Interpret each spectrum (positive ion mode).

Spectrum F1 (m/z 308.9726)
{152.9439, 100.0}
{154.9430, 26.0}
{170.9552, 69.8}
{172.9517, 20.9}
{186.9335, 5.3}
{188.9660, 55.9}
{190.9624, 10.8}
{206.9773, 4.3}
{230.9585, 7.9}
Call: Likely inorganic or metal-containing ion. Estimated probability 0.80. tR 0.4 min.

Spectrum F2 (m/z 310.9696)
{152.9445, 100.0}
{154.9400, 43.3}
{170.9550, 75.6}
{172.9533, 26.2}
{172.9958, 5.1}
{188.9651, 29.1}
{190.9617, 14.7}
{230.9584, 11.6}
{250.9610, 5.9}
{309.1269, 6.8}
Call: Likely inorganic or metal-containing ion. Estimated probability 0.80. tR 0.5 min.

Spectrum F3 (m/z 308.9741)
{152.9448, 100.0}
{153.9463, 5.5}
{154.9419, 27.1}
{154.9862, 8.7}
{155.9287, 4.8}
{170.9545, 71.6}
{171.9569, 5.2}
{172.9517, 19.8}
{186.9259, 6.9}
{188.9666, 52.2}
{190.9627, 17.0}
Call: Likely inorganic or metal-containing ion. Estimated probability 0.80. tR 0.6 min.

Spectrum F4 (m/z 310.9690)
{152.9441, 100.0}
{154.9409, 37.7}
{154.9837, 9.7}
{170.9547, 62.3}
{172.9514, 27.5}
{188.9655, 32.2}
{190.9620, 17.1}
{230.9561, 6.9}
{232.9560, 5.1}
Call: Likely inorganic or metal-containing ion. Estimated probability 0.80. tR 0.9 min.

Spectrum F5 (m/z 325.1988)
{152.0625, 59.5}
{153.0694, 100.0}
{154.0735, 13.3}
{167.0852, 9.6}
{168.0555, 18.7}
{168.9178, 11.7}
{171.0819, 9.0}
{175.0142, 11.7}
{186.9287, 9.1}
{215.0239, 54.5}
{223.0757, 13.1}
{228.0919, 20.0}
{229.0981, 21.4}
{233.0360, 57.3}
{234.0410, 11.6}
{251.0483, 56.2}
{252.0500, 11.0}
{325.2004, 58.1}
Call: No annotation. tR 2.3 min.

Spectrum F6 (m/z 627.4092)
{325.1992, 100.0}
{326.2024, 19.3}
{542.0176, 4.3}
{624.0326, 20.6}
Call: Best ion formula, uncertain: C32H60NaO10+. Estimated probability 0.87. tR 2.3 min.
Fragment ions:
325.1992: C16H30NaO5+

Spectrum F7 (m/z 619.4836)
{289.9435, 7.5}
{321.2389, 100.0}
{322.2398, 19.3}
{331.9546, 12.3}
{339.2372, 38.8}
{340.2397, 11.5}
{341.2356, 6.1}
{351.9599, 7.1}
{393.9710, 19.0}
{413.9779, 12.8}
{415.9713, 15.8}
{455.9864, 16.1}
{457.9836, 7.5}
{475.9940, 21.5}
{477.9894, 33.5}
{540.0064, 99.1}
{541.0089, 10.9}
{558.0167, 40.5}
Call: Best ion formula, uncertain: C33H68N2O6P+. This scan alone may not settle the call. Some main peaks are unassigned, so the spectrum may be mixed. tR 2.7 min.

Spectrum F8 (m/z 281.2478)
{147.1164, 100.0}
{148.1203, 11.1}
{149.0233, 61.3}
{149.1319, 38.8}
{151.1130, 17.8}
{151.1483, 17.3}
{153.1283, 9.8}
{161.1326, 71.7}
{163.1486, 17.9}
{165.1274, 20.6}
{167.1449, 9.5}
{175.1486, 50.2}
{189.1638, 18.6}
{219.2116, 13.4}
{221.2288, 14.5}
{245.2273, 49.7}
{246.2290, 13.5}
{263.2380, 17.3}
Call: Ion C18H33O2+, likely [M+H]+ of C18H32O2; structure open. tR 2.8 min.

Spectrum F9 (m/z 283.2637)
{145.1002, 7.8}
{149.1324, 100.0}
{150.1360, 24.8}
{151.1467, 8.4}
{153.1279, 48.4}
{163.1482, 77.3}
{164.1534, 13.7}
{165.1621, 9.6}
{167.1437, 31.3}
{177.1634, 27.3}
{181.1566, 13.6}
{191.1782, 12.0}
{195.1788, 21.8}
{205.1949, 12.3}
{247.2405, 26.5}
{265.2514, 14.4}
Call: Ion C18H35O2+, likely [M+H]+ of C18H34O2; structure open. tR 3.1 min.

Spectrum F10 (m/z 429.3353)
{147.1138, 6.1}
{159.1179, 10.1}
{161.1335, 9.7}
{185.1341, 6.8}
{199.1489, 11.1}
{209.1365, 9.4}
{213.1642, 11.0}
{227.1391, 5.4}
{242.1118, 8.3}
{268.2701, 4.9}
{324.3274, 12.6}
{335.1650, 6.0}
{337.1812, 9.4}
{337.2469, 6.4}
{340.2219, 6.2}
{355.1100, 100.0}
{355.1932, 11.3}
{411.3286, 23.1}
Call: Best ion formula, uncertain: C28H45O3+. This scan alone may not settle the call. tR 3.1 min.

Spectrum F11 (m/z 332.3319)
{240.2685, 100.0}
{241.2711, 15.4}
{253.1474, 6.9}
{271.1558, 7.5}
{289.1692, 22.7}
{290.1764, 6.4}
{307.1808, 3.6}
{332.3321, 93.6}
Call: [M]+ of C23H42N; a weak lead is Benzyl-dimethyl-tetradecylammonium, CCCCCCCCCCCCCC[N+](C)(C)Cc1ccccc1 or something close to it. Likely class: Benzene and substituted derivatives. Estimated probability 0.55. tR 3.4 min.
Fragment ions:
240.2685: C16H34N+ (C7H8 lost)
332.3321: C23H42N+ precursor
Candidates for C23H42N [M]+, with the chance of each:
Benzyl-dimethyl-tetradecylammonium, CCCCCCCCCCCCCC[N+](C)(C)Cc1ccccc1: 55%
not listed: 45%

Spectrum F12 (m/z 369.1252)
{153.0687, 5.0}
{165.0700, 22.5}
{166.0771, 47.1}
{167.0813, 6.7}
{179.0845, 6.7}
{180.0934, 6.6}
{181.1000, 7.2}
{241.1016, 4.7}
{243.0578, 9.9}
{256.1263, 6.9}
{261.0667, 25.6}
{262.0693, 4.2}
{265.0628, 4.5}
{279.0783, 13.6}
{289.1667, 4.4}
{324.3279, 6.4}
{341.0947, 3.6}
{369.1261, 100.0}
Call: Ion C21H22O4P+, likely [M+H]+ of C21H21O4P; structure open. Likely class: Organic phosphoric acids and derivatives. Estimated probability 0.97. tR 3.4 min.
Fragment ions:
165.0700: C13H9+
166.0771: C13H10+•
179.0845: C14H11+
180.0934: C14H12+•
241.1016: C19H13+
261.0667: C14H14O3P+
265.0628: C13H14O4P+
279.0783: C14H16O4P+ (C7H6 lost)
369.1261: C21H22O4P+ precursor
Candidates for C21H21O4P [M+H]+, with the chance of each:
Tri-o-tolyl phosphate, Cc1ccccc1OP(=O)(Oc1ccccc1C)Oc1ccccc1C: 21%
Tris(4-methylphenyl) phosphate, Cc1ccc(OP(=O)(Oc2ccc(C)cc2)Oc2ccc(C)cc2)cc1: 15%
Tri-m-Tolyl Phosphate, Cc1cccc(OP(=O)(Oc2cccc(C)c2)Oc2cccc(C)c2)c1: 11%
Cc1ccc(OP(=O)(Oc2cccc(C)c2)Oc2cccc(C)c2)cc1: 3%
not listed: 50%

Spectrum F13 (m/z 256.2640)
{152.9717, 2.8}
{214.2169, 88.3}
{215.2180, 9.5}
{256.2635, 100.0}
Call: Ion C16H34NO+, likely [M+H]+ of C16H33NO; structure open. Estimated probability 0.74. tR 3.7 min.
Fragment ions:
214.2169: C13H28NO+ (C3H6 lost)
256.2635: C16H34NO+ precursor
Candidates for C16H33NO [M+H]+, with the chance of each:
N-propan-2-yltridecanamide, CCCCCCCCCCCCC(=O)NC(C)C: 11%
10-methyl-N-propan-2-yldodecanamide, CCC(C)CCCCCCCCC(=O)NC(C)C: 6%
11-methyl-N-propan-2-yldodecanamide, CC(C)CCCCCCCCCC(=O)NC(C)C: 4%
not listed: 79%

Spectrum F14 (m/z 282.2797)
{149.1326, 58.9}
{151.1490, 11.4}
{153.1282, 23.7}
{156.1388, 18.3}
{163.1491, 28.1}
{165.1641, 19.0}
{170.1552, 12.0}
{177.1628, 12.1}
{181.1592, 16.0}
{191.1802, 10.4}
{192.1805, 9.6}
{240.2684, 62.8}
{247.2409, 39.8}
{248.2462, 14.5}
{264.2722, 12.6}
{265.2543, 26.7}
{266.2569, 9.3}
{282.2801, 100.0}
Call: Ion C18H36NO+, likely [M+H]+ of C18H35NO; structure open. This scan alone may not settle the call. Estimated probability 0.85. tR 4.2 min.
Fragment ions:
149.1326: C11H17+
151.1490: C11H19+
153.1282: C10H17O+
156.1388: C9H18NO+
165.1641: C12H21+
181.1592: C12H21O+
240.2684: C16H34N+ (C2H2O lost)
247.2409: C18H31+ (H2O + NH3 lost)
282.2801: C18H36NO+ precursor

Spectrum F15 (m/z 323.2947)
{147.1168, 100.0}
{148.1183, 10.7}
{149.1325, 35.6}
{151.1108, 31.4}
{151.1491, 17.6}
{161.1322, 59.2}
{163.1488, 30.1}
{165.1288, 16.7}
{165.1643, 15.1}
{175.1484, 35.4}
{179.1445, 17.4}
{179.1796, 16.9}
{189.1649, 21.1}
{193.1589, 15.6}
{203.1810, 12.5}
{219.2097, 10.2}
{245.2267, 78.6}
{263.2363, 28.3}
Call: Tentatively the lipid FA 18:2 ester of isopropanol (C21H38O2, [M+H]+). Estimated probability 0.63. tR 4.5 min.
Fragment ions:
147.1168: C11H15+
149.1325: C11H17+
151.1108: C10H15O+
161.1322: C12H17+
163.1488: C12H19+
165.1643: C12H21+
175.1484: C13H19+
179.1796: C13H23+
193.1589: C13H21O+
219.2097: C16H27+
245.2267: C18H29+ (C3H10O2 lost)
263.2363: C18H31O+ (C3H8O lost)

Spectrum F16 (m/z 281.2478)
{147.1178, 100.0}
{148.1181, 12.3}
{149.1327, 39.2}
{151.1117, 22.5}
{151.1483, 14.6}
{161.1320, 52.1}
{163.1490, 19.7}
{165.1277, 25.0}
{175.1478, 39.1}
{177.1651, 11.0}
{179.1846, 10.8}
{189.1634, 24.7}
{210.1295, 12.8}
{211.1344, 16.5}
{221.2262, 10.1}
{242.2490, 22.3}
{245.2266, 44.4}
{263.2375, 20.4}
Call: Best ion formula, uncertain: C18H33O2+. Another ion of the same compound would help confirm this. tR 4.6 min.

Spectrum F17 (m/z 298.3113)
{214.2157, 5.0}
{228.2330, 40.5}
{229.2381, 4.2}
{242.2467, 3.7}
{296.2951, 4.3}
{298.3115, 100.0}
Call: Likely amylamine-C14:0, CCCCCCCCCCCCCC(=O)NCCCCC or a close isomer (C19H39NO, [M+H]+). Estimated probability 0.74. tR 4.8 min.
Fragment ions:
214.2157: C13H28NO+ (C6H12 lost)
228.2330: C14H30NO+ (C5H10 lost)
242.2467: C15H32NO+ (C4H8 lost)
298.3115: C19H40NO+ precursor
Candidates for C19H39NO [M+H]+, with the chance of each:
amylamine-C14:0, CCCCCCCCCCCCCC(=O)NCCCCC: 23%
not listed: 77%

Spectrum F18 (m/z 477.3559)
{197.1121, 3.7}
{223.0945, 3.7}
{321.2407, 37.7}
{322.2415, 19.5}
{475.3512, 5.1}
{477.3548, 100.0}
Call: Best ion formula, uncertain: C27H50NaO5+. Estimated probability 0.64. tR 4.8 min.
Fragment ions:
223.0945: C10H16NaO4+
321.2407: C18H34NaO3+

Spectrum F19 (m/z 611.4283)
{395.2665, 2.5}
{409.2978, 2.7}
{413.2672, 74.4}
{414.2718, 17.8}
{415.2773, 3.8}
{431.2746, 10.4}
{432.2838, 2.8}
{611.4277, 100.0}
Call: [M+Na]+ of C36H60O6; a weak lead is C=CCCCCCCCCCC(=O)OC1CCC2(C)C(C1)CC(O)C1C2CC(O)C2(C)C(C(C)CCC(=O)O)CCC12 or something close to it. Likely class: Steroids and steroid derivatives. Estimated probability 0.53. tR 4.8 min.
Candidates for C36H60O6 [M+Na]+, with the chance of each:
C=CCCCCCCCCCC(=O)OC1CCC2(C)C(C1)CC(O)C1C2CC(O)C2(C)C(C(C)CCC(=O)O)CCC12: 53%
CCC(C)(C)C(=O)OC1CCC2(C)C(C1)CC(O)C1C2CC(O)C2(C)C(C(C)CCC(=O)OC(C)(C)C3CC3)CCC12: 7%
not listed: 40%

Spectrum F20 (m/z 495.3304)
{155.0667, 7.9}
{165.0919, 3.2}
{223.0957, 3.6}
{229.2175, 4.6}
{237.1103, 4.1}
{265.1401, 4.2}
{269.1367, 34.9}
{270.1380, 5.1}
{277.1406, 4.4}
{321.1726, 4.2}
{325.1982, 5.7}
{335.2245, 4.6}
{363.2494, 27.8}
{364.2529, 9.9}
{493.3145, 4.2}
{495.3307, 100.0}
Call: Ion C26H48NaO7+, likely [M+Na]+ of C26H48O7; structure open. Estimated probability 0.75. tR 4.9 min.
Fragment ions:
223.0957: C12H15O4+
237.1103: C11H18NaO4+
265.1401: C13H22NaO4+
269.1367: C12H22NaO5+
277.1406: C14H22NaO4+
325.1982: C16H30NaO5+
363.2494: C20H36NaO4+
495.3307: C26H48NaO7+ precursor

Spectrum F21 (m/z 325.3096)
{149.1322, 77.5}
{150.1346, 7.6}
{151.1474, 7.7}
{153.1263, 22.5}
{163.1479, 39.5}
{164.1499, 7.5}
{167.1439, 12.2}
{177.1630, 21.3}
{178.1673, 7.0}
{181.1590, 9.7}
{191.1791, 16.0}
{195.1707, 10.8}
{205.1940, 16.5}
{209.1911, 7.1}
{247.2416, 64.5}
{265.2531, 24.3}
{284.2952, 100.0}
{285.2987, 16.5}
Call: Unknown. tR 5.0 min.

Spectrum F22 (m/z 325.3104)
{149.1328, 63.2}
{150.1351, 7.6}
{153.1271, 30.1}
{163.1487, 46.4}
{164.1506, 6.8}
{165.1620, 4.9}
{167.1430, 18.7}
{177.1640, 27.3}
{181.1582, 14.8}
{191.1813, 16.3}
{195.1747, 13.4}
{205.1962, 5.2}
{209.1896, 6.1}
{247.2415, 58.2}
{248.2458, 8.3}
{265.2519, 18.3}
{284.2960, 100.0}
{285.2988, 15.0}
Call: Ion C21H41O2+, likely [M+H]+ of C21H40O2; structure open. Likely class: Fatty Acyls. Estimated probability 0.89. tR 5.0 min.
Fragment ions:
149.1328: C11H17+
153.1271: C10H17O+
163.1487: C12H19+
167.1430: C11H19O+
177.1640: C13H21+
181.1582: C12H21O+
195.1747: C13H23O+
209.1896: C14H25O+
247.2415: C18H31+ (C3H10O2 lost)
265.2519: C18H33O+ (C3H8O lost)

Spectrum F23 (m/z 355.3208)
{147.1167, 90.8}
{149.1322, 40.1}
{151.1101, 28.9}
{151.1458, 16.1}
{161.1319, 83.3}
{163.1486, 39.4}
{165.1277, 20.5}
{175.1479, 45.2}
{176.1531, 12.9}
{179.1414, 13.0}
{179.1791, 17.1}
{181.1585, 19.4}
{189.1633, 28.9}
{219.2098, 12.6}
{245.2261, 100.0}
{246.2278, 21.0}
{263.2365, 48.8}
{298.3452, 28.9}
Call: Ion C22H43O3+, likely [M+H]+ of C22H42O3; structure open. Estimated probability 0.99. tR 5.0 min.
Fragment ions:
147.1167: C11H15+
149.1322: C11H17+
161.1319: C12H17+
163.1486: C12H19+
165.1277: C11H17O+
175.1479: C13H19+
179.1791: C13H23+
181.1585: C12H21O+
189.1633: C14H21+

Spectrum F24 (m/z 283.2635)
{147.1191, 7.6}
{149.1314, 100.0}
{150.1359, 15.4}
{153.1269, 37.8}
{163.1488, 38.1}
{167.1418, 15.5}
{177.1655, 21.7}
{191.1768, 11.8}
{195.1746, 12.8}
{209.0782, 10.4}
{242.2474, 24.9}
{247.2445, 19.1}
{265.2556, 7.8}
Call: The ion is C18H35O2+. This scan alone may not settle the call. tR 5.1 min.

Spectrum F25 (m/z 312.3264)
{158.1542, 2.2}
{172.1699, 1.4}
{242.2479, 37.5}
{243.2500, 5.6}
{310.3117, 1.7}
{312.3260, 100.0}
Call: [M+H]+ of C20H41NO; a weak lead is amylamine-C15:0, CCCCCCCCCCCCCCC(=O)NCCCCC or something close to it. Likely class: Fatty Acyls. Estimated probability 0.53. tR 5.2 min.
Fragment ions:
158.1542: C9H20NO+
242.2479: C15H32NO+ (C5H10 lost)
312.3260: C20H42NO+ precursor
Candidates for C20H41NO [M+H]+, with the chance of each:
amylamine-C15:0, CCCCCCCCCCCCCCC(=O)NCCCCC: 53%
CCCCCCCCCCCCCCC(=O)NCCC(C)C (in silico): 5%
not listed: 42%

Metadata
MS platform: maXis
Run type: standard
Material: synthetic acyl ester mixture with fatty acid C13:0
Method: LC-MS/MS, maXis Q-ToF, positive mode
Project: Synthetic mixtures of acyl esters
Repository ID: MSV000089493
